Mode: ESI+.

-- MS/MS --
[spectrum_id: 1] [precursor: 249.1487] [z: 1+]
171.1168 [999] [C13H15+ loss of C2H6O3]
131.0857 [922] [C10H11+]
173.1326 [711] [C13H17+ loss of C2H4O3]
217.1224 [698] [C14H17O2+ loss of CH4O]
145.1013 [569] [C11H13+]
189.1275 [424] [C13H17O+ loss of C2H4O2]
249.1481 [348] [C15H21O3+ (precursor)]
143.0856 [315] [C11H11+]
199.1119 [294] [C14H15O+ loss of CH6O2]
175.0753 [273] [C11H11O2+ loss of C4H10O]
Assignment: Ion C15H21O3+, likely [M+H]+ of C15H20O3; structure open. RT = 447 s

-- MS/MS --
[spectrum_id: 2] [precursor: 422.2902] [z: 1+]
74.0970 [999] [C4H12N+]
57.0705 [122] [C4H9+]
218.0006 [113]
114.0917 [30]
241.0846 [17]
272.6976 [16]
234.0436 [16]
303.0652 [16]
121.0321 [15]
Assignment: Best ion formula, uncertain: C24H40NO5+. RT = 455 s

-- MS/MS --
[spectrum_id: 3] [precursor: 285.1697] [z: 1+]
249.1485 [999] [C15H21O3+ loss of 2 H2O]
207.1379 [473] [C13H19O2+ loss of C2H6O3]
57.0706 [464] [C4H9+]
240.2320 [302]
267.1593 [182] [C15H23O4+ loss of H2O]
211.0958 [154]
165.0913 [129] [C10H13O2+]
165.1273 [67] [C11H17O+]
141.0909 [46] [C8H13O2+]
123.0808 [44] [C8H11O+]
Assignment: Ion C15H25O5+, likely [M+H]+ of C15H24O5; structure open. RT = 441 s

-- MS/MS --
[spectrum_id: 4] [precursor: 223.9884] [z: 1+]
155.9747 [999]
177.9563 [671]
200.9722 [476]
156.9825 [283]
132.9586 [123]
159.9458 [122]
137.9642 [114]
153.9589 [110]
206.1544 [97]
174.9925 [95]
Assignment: Likely inorganic or metal-containing ion. RT = 450 s

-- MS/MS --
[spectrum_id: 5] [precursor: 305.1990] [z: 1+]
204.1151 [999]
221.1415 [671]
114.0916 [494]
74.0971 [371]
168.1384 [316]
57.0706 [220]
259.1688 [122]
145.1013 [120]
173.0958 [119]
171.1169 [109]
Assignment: By mass alone: 171.1169 C13H15+, 168.1384 C10H18NO+, 145.1013 C11H13+, 114.0916 C6H12NO+, 74.0971 C4H12N+. No formula scored well. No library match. RT = 437 s

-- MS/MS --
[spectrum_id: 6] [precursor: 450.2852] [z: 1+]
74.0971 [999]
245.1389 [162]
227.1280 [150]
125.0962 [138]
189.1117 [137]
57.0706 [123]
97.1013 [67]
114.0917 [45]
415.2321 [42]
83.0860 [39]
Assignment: By mass alone: 125.0962 C8H13O+, 97.1013 C7H13+, 74.0971 C4H12N+. No formula scored well. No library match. RT = 439 s

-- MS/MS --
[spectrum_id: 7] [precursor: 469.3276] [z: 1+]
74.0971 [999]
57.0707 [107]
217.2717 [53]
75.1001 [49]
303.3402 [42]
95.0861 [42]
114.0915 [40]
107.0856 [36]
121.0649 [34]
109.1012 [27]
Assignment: Candidate ion formulas, none certain: C25H45N2O6+ (60% of fragment height). Under C25H45N2O6+: peaks explained: 95.0861 C7H11+, 74.0971 C4H12N+, 57.0707 C4H9+. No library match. RT = 453 s

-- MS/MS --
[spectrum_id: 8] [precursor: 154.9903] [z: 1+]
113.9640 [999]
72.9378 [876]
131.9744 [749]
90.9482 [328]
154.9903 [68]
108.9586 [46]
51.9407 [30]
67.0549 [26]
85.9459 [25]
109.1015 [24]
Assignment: Likely inorganic or metal-containing ion. RT = 451 s

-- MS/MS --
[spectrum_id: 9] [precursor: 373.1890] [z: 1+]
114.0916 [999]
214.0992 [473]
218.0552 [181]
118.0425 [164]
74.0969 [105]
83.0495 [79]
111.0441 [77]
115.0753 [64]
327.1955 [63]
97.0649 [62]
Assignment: By mass alone: 115.0753 C6H11O2+, 114.0916 C6H12NO+, 111.0441 C6H7O2+, 97.0649 C6H9O+, 83.0495 C5H7O+, 74.0969 C4H12N+. No formula scored well. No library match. RT = 443 s

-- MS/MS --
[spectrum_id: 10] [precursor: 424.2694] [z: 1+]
74.0971 [999] [C4H12N+]
114.0917 [635] [C6H12NO+]
210.1858 [122] [C13H24NO+]
152.1071 [109] [C9H14NO+]
194.1179 [105] [C11H16NO2+]
219.7574 [80]
57.0706 [78] [C4H9+]
228.1599 [61] [C12H22NO3+]
324.2527 [31]
303.3362 [29]
Assignment: Best ion formula, uncertain: C23H38NO6+. A better scan would help confirm this. RT = 435 s

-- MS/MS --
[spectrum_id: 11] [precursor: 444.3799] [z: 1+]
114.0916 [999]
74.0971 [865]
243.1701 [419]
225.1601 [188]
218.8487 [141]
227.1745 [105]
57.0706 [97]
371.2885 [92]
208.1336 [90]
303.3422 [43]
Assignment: By mass alone: 114.0916 C6H12NO+, 74.0971 C4H12N+. No formula scored well. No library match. RT = 448 s

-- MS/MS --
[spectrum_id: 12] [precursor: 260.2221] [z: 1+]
106.0866 [999] [C4H12NO2+ (*N(CCO)CCO)]
88.0762 [703] [C4H10NO+]
199.1693 [277] [C12H23O2+ loss of C2H7NO]
70.0657 [144] [C4H8N+]
71.0860 [59] [C5H11+ (*CCCCC)]
57.0706 [55] [C4H9+ (*CCCC)]
242.2119 [47] [C14H28NO2+ loss of H2O]
218.1388 [45]
114.0915 [42] [C6H12NO+]
260.2233 [39] [C14H30NO3+ (precursor)]
Assignment: Likely N,N-bis(2-hydroxyethyl)decanamide, CCCCCCCCCC(=O)N(CCO)CCO (C14H29NO3, [M+H]+). RT = 456 s.
Candidates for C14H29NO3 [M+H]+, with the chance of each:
  N,N-bis(2-hydroxyethyl)decanamide, CCCCCCCCCC(=O)N(CCO)CCO (0.76)
  other (0.24)

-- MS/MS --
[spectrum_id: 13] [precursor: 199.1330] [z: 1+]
74.0971 [999]
111.0444 [881] [C6H7O2+ loss of C5H12O]
100.0762 [337]
181.1220 [280] [C11H17O2+ loss of H2O]
125.0598 [213] [C7H9O2+ loss of C4H10O]
163.1119 [172] [C11H15O+ loss of 2 H2O]
107.0859 [159] [C8H11+ loss of C3H8O3]
135.1171 [157] [C10H15+ loss of CH2O2 + H2O]
57.0706 [139] [C4H9+]
145.1016 [126] [C11H13+ loss of 3 H2O]
Assignment: Ion C11H19O3+, likely [M+H]+ of C11H18O3; structure open. RT = 439 s

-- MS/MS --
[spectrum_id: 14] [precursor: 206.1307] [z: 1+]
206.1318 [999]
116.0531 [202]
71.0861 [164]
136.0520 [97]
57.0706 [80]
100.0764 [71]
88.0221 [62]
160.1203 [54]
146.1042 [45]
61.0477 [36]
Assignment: By mass alone: 100.0764 C5H10NO+, 71.0861 C5H11+. No formula scored well. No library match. RT = 446 s

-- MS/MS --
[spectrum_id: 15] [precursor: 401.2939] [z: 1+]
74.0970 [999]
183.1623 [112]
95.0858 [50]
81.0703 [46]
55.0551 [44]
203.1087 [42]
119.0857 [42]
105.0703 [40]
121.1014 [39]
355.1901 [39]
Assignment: By mass alone: 95.0858 C7H11+, 74.0970 C4H12N+. No formula scored well. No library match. RT = 451 s

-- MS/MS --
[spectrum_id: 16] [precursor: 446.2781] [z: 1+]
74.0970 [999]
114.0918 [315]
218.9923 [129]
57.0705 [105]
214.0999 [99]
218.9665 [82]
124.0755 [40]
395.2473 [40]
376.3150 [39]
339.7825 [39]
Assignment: By mass alone: 114.0918 C6H12NO+, 74.0970 C4H12N+. No formula scored well. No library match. RT = 443 s

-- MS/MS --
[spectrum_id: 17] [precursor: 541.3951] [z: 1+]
59.0499 [999] [C3H7O+]
117.0911 [159] [C6H13O2+]
74.0970 [147]
218.0217 [110]
57.0343 [63] [C3H5O+]
114.0917 [29]
75.1003 [27]
303.3293 [23]
175.1338 [19]
160.9073 [16]
Assignment: Likely PPG (9), CC(O)COC(C)COC(C)COC(C)COC(C)COC(C)COC(C)COC(C)COC(C)CO (C27H56O10, [M+H]+). RT = 453 s.
Candidates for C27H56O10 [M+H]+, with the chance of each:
  PPG (9), CC(O)COC(C)COC(C)COC(C)COC(C)COC(C)COC(C)COC(C)COC(C)CO (0.71)
  other (0.29)

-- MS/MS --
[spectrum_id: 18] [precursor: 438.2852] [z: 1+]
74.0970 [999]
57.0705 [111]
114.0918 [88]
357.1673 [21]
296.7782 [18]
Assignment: By mass alone: 114.0918 C6H12NO+, 74.0970 C4H12N+, 57.0705 C4H9+. Candidate ion formulas, none certain: C24H40NO6+ (85% of fragment height). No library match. RT = 442 s

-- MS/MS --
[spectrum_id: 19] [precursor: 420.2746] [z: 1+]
74.0970 [999] [C4H12N+]
114.0916 [147] [C6H12NO+]
57.0706 [103] [C4H9+]
217.9977 [98]
206.1118 [59]
319.1949 [55]
336.2241 [34]
223.1387 [28]
318.2174 [27]
303.3402 [25]
Assignment: Best ion formula, uncertain: C24H38NO5+. Another ion of the same compound would help confirm this. RT = 433 s

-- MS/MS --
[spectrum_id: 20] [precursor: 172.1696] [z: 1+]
172.1696 [999] [C10H22NO+ (precursor)]
116.1073 [274] [C6H14NO+ loss of C4H8]
130.1592 [229] [C8H20N+ loss of C2H2O]
149.9405 [178]
60.0451 [133] [C2H6NO+]
90.9038 [84]
131.9300 [72]
57.0706 [69] [C4H9+]
148.9771 [32]
74.0971 [26] [C4H12N+ loss of C6H10O]
Assignment: Tentatively N,N-Dibutylacetamide, CCCCN(CCCC)C(C)=O (C10H21NO, [M+H]+). RT = 452 s.
Candidates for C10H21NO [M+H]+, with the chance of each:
  N,N-Dibutylacetamide, CCCCN(CCCC)C(C)=O (0.64)
  other (0.36)

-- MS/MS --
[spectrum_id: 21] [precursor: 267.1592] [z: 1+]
249.1487 [999] [C15H21O3+ loss of H2O]
207.1380 [808] [C13H19O2+ loss of C2H4O2]
57.0706 [407] [C4H9+]
165.0913 [215] [C10H13O2+]
165.1273 [168] [C11H17O+]
211.0955 [78]
119.0860 [64] [C9H11+]
267.1617 [59] [C15H23O4+ (precursor)]
189.1278 [58] [C13H17O+ loss of C2H6O3]
147.1169 [57] [C11H15+]
Assignment: Ion C15H23O4+, likely [M+H]+ of C15H22O4; structure open. RT = 440 s

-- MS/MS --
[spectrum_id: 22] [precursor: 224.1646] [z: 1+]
224.1646 [999] [C13H22NO2+ (precursor)]
206.1540 [884] [C13H20NO+ loss of H2O]
164.1070 [337] [C10H14NO+ loss of C3H8O]
155.9749 [222]
177.9563 [163]
200.9725 [112]
178.1227 [69] [C11H16NO+ loss of C2H6O]
152.1068 [63] [C9H14NO+ loss of C4H8O]
156.9834 [61]
163.0988 [60]
Assignment: Ion C13H22NO2+, likely [M+H]+ of C13H21NO2; structure open. RT = 436 s

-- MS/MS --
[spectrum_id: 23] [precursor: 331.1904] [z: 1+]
203.1068 [999] [C13H15O2+]
331.1902 [584] [C20H27O4+ (precursor)]
285.1855 [158] [C19H25O2+ loss of CH2O2]
313.1781 [151]
267.1741 [133]
215.1065 [122] [C14H15O2+]
59.0499 [107] [C3H7O+]
145.0650 [98] [C10H9O+]
285.1489 [93] [C18H21O3+ loss of C2H6O]
227.1427 [89]
Assignment: Likely 15-Hydroxy-7-oxodehydroabietic acid, CC(C)(O)c1ccc2c(c1)C(=O)CC1C(C)(C(=O)O)CCCC21C or a close isomer (C20H26O4, [M+H]+). RT = 445 s.
Candidates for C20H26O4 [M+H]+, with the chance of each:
  15-Hydroxy-7-oxodehydroabietic acid, CC(C)(O)c1ccc2c(c1)C(=O)CC1C(C)(C(=O)O)CCCC21C (0.41)
  C=C1C(=O)C23CCC4C(C)(C(=O)O)CCCC4(C)C2=CCC1(O)C3 (0.04)
  other (0.55)

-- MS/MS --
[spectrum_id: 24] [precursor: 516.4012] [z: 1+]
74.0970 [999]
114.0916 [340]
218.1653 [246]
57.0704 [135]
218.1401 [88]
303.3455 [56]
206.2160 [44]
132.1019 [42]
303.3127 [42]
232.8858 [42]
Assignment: By mass alone: 114.0916 C6H12NO+, 74.0970 C4H12N+, 57.0704 C4H9+. Candidate ion formulas, none certain: C27H54N3O6+ (70% of fragment height). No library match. RT = 454 s

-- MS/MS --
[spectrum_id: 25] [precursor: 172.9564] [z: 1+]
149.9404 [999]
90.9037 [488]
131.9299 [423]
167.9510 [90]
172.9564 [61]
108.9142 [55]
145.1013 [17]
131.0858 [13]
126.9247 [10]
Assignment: Likely inorganic or metal-containing ion. RT = 434 s

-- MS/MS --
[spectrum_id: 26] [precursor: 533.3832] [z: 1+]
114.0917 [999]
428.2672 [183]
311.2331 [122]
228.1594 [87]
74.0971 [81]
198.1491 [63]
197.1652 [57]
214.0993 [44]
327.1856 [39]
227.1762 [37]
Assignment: By mass alone: 114.0917 C6H12NO+, 74.0971 C4H12N+. No formula scored well. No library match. RT = 442 s

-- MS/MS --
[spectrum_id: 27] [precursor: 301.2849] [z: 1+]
74.0971 [999] [C4H12N+]
217.2610 [213]
57.0706 [127] [C4H9+]
240.2322 [97] [C15H30NO+ loss of C2H7NO]
255.1740 [95]
157.1011 [89]
255.1383 [80]
283.1693 [78]
171.1170 [65]
119.0859 [63] [C9H11+]
Assignment: Best ion formula, uncertain: C17H37N2O2+. A better scan would help confirm this. RT = 452 s

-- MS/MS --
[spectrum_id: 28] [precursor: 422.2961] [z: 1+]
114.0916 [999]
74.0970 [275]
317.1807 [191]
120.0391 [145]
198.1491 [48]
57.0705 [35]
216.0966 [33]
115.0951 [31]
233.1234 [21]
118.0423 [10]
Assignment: By mass alone: 114.0916 C6H12NO+, 74.0970 C4H12N+. No formula scored well. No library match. RT = 449 s

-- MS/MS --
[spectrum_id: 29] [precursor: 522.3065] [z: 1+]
74.0970 [999] [C4H12N+]
218.9622 [114]
57.0705 [104] [C4H9+]
114.0916 [28]
97.1366 [22]
139.1601 [22]
200.8745 [18]
145.0726 [17]
78.0042 [17]
Assignment: Best ion formula, uncertain: C28H44NO8+. RT = 454 s

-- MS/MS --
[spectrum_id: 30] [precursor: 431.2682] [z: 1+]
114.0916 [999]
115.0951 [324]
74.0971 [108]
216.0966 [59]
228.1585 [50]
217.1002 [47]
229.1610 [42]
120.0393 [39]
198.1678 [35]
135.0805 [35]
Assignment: By mass alone: 114.0916 C6H12NO+, 74.0971 C4H12N+. No formula scored well. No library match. RT = 441 s

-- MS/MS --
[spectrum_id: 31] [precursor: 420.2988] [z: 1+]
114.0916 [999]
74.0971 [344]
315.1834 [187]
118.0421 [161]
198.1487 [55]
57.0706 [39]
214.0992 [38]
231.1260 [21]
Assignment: By mass alone: 114.0916 C6H12NO+, 74.0971 C4H12N+. No formula scored well. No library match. RT = 442 s

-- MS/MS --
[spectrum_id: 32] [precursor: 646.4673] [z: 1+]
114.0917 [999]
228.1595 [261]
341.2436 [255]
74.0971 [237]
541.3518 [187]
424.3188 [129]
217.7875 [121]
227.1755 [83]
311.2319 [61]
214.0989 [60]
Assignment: By mass alone: 114.0917 C6H12NO+, 74.0971 C4H12N+. No formula scored well. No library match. RT = 436 s

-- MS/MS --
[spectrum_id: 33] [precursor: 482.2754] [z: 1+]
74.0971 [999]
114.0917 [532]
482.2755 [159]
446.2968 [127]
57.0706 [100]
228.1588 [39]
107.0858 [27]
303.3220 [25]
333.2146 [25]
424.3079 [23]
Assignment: By mass alone: 114.0917 C6H12NO+, 74.0971 C4H12N+. No formula scored well. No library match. RT = 436 s

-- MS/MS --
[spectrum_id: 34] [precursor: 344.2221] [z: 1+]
74.0970 [999] [C4H12N+]
185.0963 [212] [C13H13O+]
57.0705 [118] [C4H9+]
344.2250 [105] [C21H30NO3+ (precursor)]
98.0603 [67] [C5H8NO+]
202.1225 [49] [C13H16NO+]
157.1011 [33]
273.1632 [30]
291.1728 [29]
177.1280 [24]
Assignment: Best ion formula, uncertain: C21H30NO3+. RT = 447 s

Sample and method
Source given for the study: environmental samples
Acquired on: Q Exactive
Study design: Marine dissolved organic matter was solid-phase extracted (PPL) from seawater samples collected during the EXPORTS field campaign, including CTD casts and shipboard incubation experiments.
Method: LC-MS/MS positive mode, Q Exactive
Material: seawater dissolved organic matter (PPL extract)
Setting: shipboard incubation experiment
Project: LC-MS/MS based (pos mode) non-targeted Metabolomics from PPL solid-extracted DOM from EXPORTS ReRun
Tags: dom, EXPORTS, Marine Metabolomics
